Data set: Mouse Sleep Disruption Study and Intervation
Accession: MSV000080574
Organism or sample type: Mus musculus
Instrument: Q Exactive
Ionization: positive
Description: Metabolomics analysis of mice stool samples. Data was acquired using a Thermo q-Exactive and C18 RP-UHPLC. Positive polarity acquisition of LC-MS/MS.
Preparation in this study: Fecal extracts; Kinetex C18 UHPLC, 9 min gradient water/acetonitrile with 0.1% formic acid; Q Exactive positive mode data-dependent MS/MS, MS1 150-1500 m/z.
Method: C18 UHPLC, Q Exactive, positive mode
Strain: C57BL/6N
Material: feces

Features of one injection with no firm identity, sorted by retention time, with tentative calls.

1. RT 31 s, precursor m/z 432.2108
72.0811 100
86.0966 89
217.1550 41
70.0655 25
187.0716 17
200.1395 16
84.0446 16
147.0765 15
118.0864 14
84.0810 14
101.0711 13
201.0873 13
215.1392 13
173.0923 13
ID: Best ion formula, uncertain: C17H30N5O8+. (p = 0.74).
Assigned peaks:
70.0655 C4H8N+
72.0811 C4H10N+
84.0446 C4H6NO+
84.0810 C5H10N+
86.0966 C5H12N+
101.0711 C4H9N2O+
118.0864 C5H12NO2+
147.0765 C5H11N2O3+
173.0923 C7H13N2O3+
187.0716 C7H11N2O4+
200.1395 C9H18N3O2+
201.0873 C8H13N2O4+
215.1392 C10H19N2O3+
217.1550 C10H21N2O3+

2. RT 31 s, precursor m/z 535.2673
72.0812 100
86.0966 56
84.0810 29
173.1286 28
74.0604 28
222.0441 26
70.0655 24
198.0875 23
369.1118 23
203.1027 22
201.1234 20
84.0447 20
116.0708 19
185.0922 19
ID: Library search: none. No confident formula. Low-mass fragments fit 116.0708 C5H10NO2+, 86.0966 C5H12N+, 84.0810 C5H10N+, 84.0447 C4H6NO+, 74.0604 C3H8NO+, 72.0812 C4H10N+, 70.0655 C4H8N+.

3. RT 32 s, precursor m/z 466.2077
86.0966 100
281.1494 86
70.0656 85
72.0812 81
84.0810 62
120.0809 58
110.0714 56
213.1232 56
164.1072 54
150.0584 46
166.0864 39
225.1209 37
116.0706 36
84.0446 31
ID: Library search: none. No confident formula. Low-mass fragments fit 116.0706 C5H10NO2+, 86.0966 C5H12N+, 84.0810 C5H10N+, 84.0446 C4H6NO+, 72.0812 C4H10N+, 70.0656 C4H8N+.

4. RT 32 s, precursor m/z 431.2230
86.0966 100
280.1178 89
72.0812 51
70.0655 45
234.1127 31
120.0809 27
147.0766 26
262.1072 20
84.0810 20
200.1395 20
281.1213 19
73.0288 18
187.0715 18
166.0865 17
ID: Best ion formula, uncertain: C17H31N6O7+. A better scan would help confirm this. (p = 0.65).
Assigned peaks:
70.0655 C4H8N+
72.0812 C4H10N+
73.0288 C3H5O2+
84.0810 C5H10N+
86.0966 C5H12N+
147.0766 C5H11N2O3+
166.0865 C9H12NO2+
187.0715 C7H11N2O4+
200.1395 C9H18N3O2+
234.1127 C13H16NO3+
262.1072 C14H16NO4+
280.1178 C14H18NO5+

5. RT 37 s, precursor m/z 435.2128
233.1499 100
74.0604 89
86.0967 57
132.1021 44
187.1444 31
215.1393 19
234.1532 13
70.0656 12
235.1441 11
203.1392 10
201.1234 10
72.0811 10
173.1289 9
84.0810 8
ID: Best ion formula, uncertain: C22H31N2O7+. (p = 0.55).
Assigned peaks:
70.0656 C4H8N+
72.0811 C4H10N+
74.0604 C3H8NO+
84.0810 C5H10N+
86.0967 C5H12N+
132.1021 C6H14NO2+
173.1289 C8H17N2O2+
187.1444 C9H19N2O2+
201.1234 C9H17N2O3+
203.1392 C9H19N2O3+
215.1393 C10H19N2O3+
233.1499 C10H21N2O4+
235.1441 C13H19N2O2+

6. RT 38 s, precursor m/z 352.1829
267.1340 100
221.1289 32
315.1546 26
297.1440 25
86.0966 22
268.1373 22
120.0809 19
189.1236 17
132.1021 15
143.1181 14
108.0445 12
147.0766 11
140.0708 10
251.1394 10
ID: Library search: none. Tentative formulas, best first: C12H26N5O7+ (93% of fragment height). Low-mass fragments fit 147.0766 C5H11N2O3+, 86.0966 C5H12N+.

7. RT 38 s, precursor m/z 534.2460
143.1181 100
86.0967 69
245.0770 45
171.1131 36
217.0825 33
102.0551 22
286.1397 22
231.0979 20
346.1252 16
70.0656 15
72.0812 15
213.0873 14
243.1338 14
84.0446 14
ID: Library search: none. No confident formula. Low-mass fragments fit 102.0551 C4H8NO2+, 86.0967 C5H12N+, 84.0446 C4H6NO+, 72.0812 C4H10N+, 70.0656 C4H8N+.

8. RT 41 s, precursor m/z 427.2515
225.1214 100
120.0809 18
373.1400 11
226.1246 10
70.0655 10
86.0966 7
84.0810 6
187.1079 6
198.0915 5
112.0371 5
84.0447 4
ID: Best ion formula, uncertain: C18H36N4NaO6+. Another ion of the same compound would help confirm this. (p = 0.79).
Assigned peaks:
70.0655 C4H8N+
84.0447 C4H6NO+
84.0810 C5H10N+
86.0966 C5H12N+
112.0371 C3H7NNaO2+
187.1079 C8H15N2O3+
198.0915 C13H12NO+
225.1214 C9H18N2NaO3+

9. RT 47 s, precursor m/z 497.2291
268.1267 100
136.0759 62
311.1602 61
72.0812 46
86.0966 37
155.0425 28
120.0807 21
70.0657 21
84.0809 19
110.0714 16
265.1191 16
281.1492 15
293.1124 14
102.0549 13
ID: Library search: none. Tentative formulas, best first: C27H33N2O7+ (92% of fragment height). Low-mass fragments fit 102.0549 C4H8NO2+, 86.0966 C5H12N+, 84.0809 C5H10N+, 72.0812 C4H10N+, 70.0657 C4H8N+.

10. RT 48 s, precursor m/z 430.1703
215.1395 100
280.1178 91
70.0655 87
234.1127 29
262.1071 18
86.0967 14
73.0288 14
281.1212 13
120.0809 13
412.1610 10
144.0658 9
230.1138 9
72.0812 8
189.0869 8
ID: C19H28NO10+; most likely C19H27NO10 as [M+H]+. No structure assigned. (p = 0.96).
Assigned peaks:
70.0655 C4H8N+
72.0812 C4H10N+
73.0288 C3H5O2+
86.0967 C5H12N+
144.0658 C6H10NO3+
234.1127 C13H16NO3+
262.1071 C14H16NO4+
280.1178 C14H18NO5+
412.1610 C19H26NO9+ (loss of H2O)

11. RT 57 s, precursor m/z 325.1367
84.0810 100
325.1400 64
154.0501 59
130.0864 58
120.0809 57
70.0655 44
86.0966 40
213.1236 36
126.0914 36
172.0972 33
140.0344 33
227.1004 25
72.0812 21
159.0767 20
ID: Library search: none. No confident formula. Low-mass fragments fit 159.0767 C6H11N2O3+, 140.0344 C6H6NO3+, 86.0966 C5H12N+, 84.0810 C5H10N+, 72.0812 C4H10N+, 70.0655 C4H8N+.

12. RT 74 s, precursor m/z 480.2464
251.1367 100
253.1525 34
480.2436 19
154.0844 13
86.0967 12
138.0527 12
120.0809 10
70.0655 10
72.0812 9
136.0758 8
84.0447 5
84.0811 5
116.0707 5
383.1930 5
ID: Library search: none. No confident formula. Low-mass fragments fit 86.0967 C5H12N+, 84.0447 C4H6NO+, 72.0812 C4H10N+, 70.0655 C4H8N+.

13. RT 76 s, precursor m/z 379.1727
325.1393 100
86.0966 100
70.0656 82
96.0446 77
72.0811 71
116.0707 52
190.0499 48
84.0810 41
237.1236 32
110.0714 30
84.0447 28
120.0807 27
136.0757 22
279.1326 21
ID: C15H28N3O6S+; most likely C15H27N3O6S as [M+H]+. No structure assigned. What was isolated is the M+1 isotope of that ion. (p = 0.75)

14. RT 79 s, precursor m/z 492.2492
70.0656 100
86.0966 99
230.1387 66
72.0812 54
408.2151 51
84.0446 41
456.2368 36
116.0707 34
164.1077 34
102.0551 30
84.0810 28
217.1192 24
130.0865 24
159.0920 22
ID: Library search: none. Tentative formulas, best first: C28H34N3O5+ (91% of fragment height). Low-mass fragments fit 164.1077 C10H14NO+, 159.0920 C10H11N2+, 130.0865 C6H12NO2+, 116.0707 C5H10NO2+, 102.0551 C4H8NO2+, 86.0966 C5H12N+, 84.0810 C5H10N+, 84.0446 C4H6NO+, 72.0812 C4H10N+, 70.0656 C4H8N+.

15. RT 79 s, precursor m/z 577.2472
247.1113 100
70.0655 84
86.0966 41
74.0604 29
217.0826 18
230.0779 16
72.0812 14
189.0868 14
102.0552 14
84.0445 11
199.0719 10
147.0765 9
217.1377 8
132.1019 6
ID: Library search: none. Tentative formulas, best first: C21H41N2O16+ (94% of fragment height). Low-mass fragments fit 147.0765 C5H11N2O3+, 102.0552 C4H8NO2+, 86.0966 C5H12N+, 84.0445 C4H6NO+, 74.0604 C3H8NO+, 72.0812 C4H10N+, 70.0655 C4H8N+.

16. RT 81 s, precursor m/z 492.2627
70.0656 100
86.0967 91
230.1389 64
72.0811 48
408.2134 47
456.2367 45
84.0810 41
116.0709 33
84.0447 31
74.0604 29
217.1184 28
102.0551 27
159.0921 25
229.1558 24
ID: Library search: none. No confident formula. Low-mass fragments fit 159.0921 C10H11N2+, 116.0709 C5H10NO2+, 102.0551 C4H8NO2+, 86.0967 C5H12N+, 84.0810 C5H10N+, 84.0447 C4H6NO+, 74.0604 C3H8NO+, 72.0811 C4H10N+, 70.0656 C4H8N+.

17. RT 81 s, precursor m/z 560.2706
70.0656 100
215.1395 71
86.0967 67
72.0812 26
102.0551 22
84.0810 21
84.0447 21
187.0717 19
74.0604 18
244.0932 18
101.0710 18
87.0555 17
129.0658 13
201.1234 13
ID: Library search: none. No confident formula. Low-mass fragments fit 129.0658 C5H9N2O2+, 102.0551 C4H8NO2+, 101.0710 C4H9N2O+, 87.0555 C3H7N2O+, 86.0967 C5H12N+, 84.0810 C5H10N+, 84.0447 C4H6NO+, 74.0604 C3H8NO+, 72.0812 C4H10N+, 70.0656 C4H8N+.

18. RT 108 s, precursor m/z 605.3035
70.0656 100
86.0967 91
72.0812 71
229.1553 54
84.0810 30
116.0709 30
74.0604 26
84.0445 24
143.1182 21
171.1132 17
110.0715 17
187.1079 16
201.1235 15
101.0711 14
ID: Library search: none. No confident formula. Low-mass fragments fit 143.1182 C7H15N2O+, 116.0709 C5H10NO2+, 101.0711 C4H9N2O+, 86.0967 C5H12N+, 84.0810 C5H10N+, 84.0445 C4H6NO+, 74.0604 C3H8NO+, 72.0812 C4H10N+, 70.0656 C4H8N+.

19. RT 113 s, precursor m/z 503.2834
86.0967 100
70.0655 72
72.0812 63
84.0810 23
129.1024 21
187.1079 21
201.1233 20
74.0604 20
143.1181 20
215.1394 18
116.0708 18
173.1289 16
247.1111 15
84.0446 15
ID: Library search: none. No confident formula. Low-mass fragments fit 116.0708 C5H10NO2+, 86.0967 C5H12N+, 84.0810 C5H10N+, 84.0446 C4H6NO+, 74.0604 C3H8NO+, 72.0812 C4H10N+, 70.0655 C4H8N+.

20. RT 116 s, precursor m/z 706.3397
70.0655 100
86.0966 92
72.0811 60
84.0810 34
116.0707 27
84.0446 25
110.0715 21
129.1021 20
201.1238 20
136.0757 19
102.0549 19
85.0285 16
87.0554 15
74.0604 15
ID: C30H49N7NaO11+; most likely C30H49N7O11 as [M+Na]+. No structure assigned. Another ion of the same compound would help confirm this. (p = 0.80).
Assigned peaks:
70.0655 C4H8N+
72.0811 C4H10N+
74.0604 C3H8NO+
84.0446 C4H6NO+
84.0810 C5H10N+
85.0285 C4H5O2+
86.0966 C5H12N+
87.0554 C3H7N2O+
102.0549 C4H8NO2+
110.0715 C5H8N3+
116.0707 C5H10NO2+
129.1021 C6H13N2O+
136.0757 C8H10NO+
201.1238 C9H17N2O3+

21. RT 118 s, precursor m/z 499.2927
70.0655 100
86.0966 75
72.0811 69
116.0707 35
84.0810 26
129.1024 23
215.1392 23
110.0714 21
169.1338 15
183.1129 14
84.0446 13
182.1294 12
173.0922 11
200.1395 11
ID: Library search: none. No confident formula. Low-mass fragments fit 173.0922 C7H13N2O3+, 116.0707 C5H10NO2+, 86.0966 C5H12N+, 84.0810 C5H10N+, 84.0446 C4H6NO+, 72.0811 C4H10N+, 70.0655 C4H8N+.

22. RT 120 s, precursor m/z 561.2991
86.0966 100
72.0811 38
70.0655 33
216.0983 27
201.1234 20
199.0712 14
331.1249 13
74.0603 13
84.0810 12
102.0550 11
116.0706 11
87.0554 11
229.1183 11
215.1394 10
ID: Best ion formula, uncertain: C24H42N5O10+. What was isolated is the M+1 isotope of that ion. (p = 0.56)

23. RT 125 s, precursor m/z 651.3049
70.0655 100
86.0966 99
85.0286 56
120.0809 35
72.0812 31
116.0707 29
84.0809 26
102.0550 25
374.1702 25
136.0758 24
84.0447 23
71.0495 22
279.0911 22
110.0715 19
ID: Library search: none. No confident formula. Low-mass fragments fit 116.0707 C5H10NO2+, 102.0550 C4H8NO2+, 86.0966 C5H12N+, 85.0286 C4H5O2+, 84.0809 C5H10N+, 84.0447 C4H6NO+, 72.0812 C4H10N+, 71.0495 C4H7O+, 70.0655 C4H8N+.

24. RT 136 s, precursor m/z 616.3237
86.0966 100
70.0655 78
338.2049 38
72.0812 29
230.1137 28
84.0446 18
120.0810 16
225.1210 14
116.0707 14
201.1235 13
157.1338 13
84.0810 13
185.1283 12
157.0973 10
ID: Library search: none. No confident formula. Low-mass fragments fit 116.0707 C5H10NO2+, 86.0966 C5H12N+, 84.0810 C5H10N+, 84.0446 C4H6NO+, 72.0812 C4H10N+, 70.0655 C4H8N+.

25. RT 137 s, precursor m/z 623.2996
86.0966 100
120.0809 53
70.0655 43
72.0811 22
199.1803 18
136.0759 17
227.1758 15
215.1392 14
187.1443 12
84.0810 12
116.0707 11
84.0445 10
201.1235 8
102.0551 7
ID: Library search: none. No confident formula. Low-mass fragments fit 116.0707 C5H10NO2+, 102.0551 C4H8NO2+, 86.0966 C5H12N+, 84.0810 C5H10N+, 84.0445 C4H6NO+, 72.0811 C4H10N+, 70.0655 C4H8N+.

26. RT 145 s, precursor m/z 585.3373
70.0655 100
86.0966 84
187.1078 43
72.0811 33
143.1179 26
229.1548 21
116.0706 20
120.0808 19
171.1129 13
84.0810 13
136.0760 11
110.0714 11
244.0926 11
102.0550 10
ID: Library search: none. Tentative formulas, best first: C29H49N2O10+ (92% of fragment height). Low-mass fragments fit 116.0706 C5H10NO2+, 102.0550 C4H8NO2+, 86.0966 C5H12N+, 84.0810 C5H10N+, 72.0811 C4H10N+, 70.0655 C4H8N+.

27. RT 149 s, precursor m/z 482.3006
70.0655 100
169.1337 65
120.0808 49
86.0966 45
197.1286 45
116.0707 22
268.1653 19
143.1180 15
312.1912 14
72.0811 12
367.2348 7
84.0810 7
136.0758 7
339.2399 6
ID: C23H40N5O6+; most likely C23H39N5O6 as [M+H]+. No structure assigned. Class: Polypeptides. A better scan would help confirm this. (p = 0.87).
Assigned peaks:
70.0655 C4H8N+
72.0811 C4H10N+
84.0810 C5H10N+
86.0966 C5H12N+
116.0707 C5H10NO2+
136.0758 C8H10NO+
143.1180 C7H15N2O+
169.1337 C9H17N2O+
197.1286 C10H17N2O2+
268.1653 C13H22N3O3+
312.1912 C15H26N3O4+
339.2399 C17H31N4O3+
367.2348 C18H31N4O4+

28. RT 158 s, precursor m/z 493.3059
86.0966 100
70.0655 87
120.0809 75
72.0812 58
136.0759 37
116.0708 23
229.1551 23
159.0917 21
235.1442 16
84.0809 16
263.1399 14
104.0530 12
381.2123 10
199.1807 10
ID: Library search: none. Tentative formulas, best first: C30H41N2O4+ (90% of fragment height). Low-mass fragments fit 159.0917 C10H11N2+, 116.0708 C5H10NO2+, 86.0966 C5H12N+, 84.0809 C5H10N+, 72.0812 C4H10N+, 70.0655 C4H8N+.

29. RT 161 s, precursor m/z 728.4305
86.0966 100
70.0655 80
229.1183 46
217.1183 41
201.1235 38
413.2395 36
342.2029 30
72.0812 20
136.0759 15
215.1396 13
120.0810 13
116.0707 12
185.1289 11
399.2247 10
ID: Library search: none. No confident formula. Low-mass fragments fit 116.0707 C5H10NO2+, 86.0966 C5H12N+, 72.0812 C4H10N+, 70.0655 C4H8N+.
